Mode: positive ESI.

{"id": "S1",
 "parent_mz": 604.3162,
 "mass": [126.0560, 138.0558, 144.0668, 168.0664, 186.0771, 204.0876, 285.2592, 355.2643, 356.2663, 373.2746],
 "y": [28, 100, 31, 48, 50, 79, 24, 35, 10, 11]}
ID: Low-mass fragments fit 144.0668 C6H10NO3+, 138.0558 C7H8NO2+, 126.0560 C6H8NO2+. No formula scored well. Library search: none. Retention 248 s.

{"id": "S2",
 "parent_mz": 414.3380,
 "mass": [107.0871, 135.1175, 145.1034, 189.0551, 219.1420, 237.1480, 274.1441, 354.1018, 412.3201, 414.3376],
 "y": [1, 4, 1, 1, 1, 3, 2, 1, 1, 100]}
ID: Ion formula probably C27H44NO2+. Retention 250 s.

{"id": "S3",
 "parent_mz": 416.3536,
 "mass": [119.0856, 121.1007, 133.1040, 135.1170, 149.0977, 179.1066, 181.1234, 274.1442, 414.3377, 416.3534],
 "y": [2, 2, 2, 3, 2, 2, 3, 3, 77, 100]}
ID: The ion is C27H46NO2+. This scan alone may not settle the call. Retention 252 s.

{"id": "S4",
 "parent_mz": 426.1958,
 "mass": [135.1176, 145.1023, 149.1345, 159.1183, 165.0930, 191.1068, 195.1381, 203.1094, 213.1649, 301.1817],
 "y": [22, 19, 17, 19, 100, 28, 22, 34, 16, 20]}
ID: Ion formula probably C21H32NO6S+. This scan alone may not settle the call. (p = 0.89). Retention 253 s.
Peak assignments: 135.1176 C10H15+ | 145.1023 C11H13+ | 159.1183 C12H15+ | 165.0930 C10H13O2+ | 191.1068 C12H15O2+ | 195.1381 C12H19O2+ | 213.1649 C16H21+ | 301.1817 C19H25O3+ loss of C2H7NO3S

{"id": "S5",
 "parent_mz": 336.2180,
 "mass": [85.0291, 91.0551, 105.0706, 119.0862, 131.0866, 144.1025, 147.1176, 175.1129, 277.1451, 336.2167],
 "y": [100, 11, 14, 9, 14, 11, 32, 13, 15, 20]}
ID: Tentatively the lipid CAR 12:4 (C19H29NO4, [M+H]+). (p = 0.63). Retention 256 s.
Peak assignments: 85.0291 C4H5O2+ | 91.0551 C7H7+ | 105.0706 C8H9+ | 119.0862 C9H11+ | 131.0866 C10H11+ | 144.1025 C7H14NO2+ loss of C12H16O2 | 147.1176 C11H15+ loss of C8H15NO4 | 175.1129 C12H15O+ loss of C7H15NO3 | 277.1451 C16H21O4+ loss of C3H9N | 336.2167 C19H30NO4+ (precursor)

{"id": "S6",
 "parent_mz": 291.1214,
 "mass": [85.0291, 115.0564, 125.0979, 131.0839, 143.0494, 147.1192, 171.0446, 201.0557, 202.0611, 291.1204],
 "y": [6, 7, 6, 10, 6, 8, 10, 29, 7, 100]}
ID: Ion formula probably C14H20NaO5+. Retention 257 s.

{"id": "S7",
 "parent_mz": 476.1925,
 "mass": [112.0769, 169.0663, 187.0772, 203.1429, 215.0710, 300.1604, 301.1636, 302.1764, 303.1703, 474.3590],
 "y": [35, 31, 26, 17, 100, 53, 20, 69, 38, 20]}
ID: C24H30NO9+; most likely C24H29NO9 as [M+H]+. No structure assigned. This scan alone may not settle the call. (p = 0.75). Retention 257 s.
Peak assignments: 112.0769 C6H10NO+ | 169.0663 C12H9O+ | 187.0772 C12H11O2+ | 215.0710 C13H11O3+ | 300.1604 C18H22NO3+ loss of C6H8O6 | 302.1764 C18H24NO3+ loss of C6H6O6

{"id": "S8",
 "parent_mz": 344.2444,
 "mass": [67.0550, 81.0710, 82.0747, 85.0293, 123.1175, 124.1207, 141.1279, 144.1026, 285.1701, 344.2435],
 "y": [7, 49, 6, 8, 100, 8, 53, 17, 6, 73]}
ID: C18H34NO5+; most likely C18H33NO5 as [M+H]+. No structure assigned. (p = 0.86). Retention 258 s.
Peak assignments: 67.0550 C5H7+ | 81.0710 C6H9+ | 85.0293 C4H5O2+ | 123.1175 C9H15+ | 141.1279 C9H17O+ | 144.1026 C7H14NO2+ | 285.1701 C15H25O5+ loss of C3H9N | 344.2435 C18H34NO5+ (precursor)

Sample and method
Organism: Homo sapiens
Mass spectrometer: maXis
Sample: clinical group: pregnant; method: C18 RP-UHPLC, positive, Bruker maXis Impact; treatment: before probiotic supplement; material: urine
Data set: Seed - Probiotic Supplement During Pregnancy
Tags: vaginal swabs, rectal swabs, urine, probiotic, pregnant
Repository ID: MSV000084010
